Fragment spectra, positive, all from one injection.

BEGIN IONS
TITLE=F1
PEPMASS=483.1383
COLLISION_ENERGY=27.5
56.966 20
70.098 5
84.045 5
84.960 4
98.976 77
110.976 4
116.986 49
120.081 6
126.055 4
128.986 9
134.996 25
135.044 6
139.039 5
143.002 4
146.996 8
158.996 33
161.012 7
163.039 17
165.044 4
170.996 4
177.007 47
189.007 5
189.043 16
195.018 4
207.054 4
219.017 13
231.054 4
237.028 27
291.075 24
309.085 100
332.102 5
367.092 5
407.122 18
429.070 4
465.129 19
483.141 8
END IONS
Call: Neutral losses: H2O to 465.129. Fragments with one fitting formula: 120.081 C8H10N+.

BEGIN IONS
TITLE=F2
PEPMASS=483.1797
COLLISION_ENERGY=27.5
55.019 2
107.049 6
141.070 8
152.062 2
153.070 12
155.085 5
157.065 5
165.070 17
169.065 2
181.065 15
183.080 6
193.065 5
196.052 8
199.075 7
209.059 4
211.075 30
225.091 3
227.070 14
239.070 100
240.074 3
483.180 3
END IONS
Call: Tentative formulas, best first: C30H27O6+ (94% of fragment height). Assuming C30H27O6+: main product ions: 239.070 C15H11O3+, 227.070 C14H11O3+, 211.075 C14H11O2+, 209.059 C14H9O2+, 199.075 C13H11O2+, 193.065 C14H9O+, 183.080 C13H11O+, 181.065 C13H9O+, 165.070 C13H9+, 157.065 C11H9O+, 155.085 C12H11+, 153.070 C12H9+, 141.070 C11H9+, 107.049 C7H7O+.

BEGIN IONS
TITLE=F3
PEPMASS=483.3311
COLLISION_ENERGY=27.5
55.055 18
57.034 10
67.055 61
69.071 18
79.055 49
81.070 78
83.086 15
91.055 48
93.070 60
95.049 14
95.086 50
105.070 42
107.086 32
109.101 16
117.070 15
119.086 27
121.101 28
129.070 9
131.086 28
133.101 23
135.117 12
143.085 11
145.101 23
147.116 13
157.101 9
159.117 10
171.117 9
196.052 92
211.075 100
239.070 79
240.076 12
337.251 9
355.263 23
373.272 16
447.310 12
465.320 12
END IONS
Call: Ion formula probably C27H47O7+. Estimated probability 0.85.
Peak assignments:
465.320 C27H45O6+ loss of H2O
447.310 C27H43O5+ loss of 2 H2O
373.272 C24H37O3+
355.263 C24H35O2+
211.075 C14H11O2+
196.052 C13H8O2+•
171.117 C13H15+
159.117 C12H15+
157.101 C12H13+
147.116 C11H15+
145.101 C11H13+
143.085 C11H11+
135.117 C10H15+
133.101 C10H13+
131.086 C10H11+
129.070 C10H9+
121.101 C9H13+
119.086 C9H11+
117.070 C9H9+
109.101 C8H13+
107.086 C8H11+
105.070 C8H9+
95.086 C7H11+
95.049 C6H7O+
93.070 C7H9+
91.055 C7H7+
83.086 C6H11+
81.070 C6H9+
79.055 C6H7+
69.071 C5H9+
67.055 C5H7+
57.034 C3H5O+
55.055 C4H7+

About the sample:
Source given for the study: Dioscorea bulbifera
MS platform: Q Exactive
Title: Reference metabolome of Dioscorea bulbifera, several tissues, redundant spectra removed
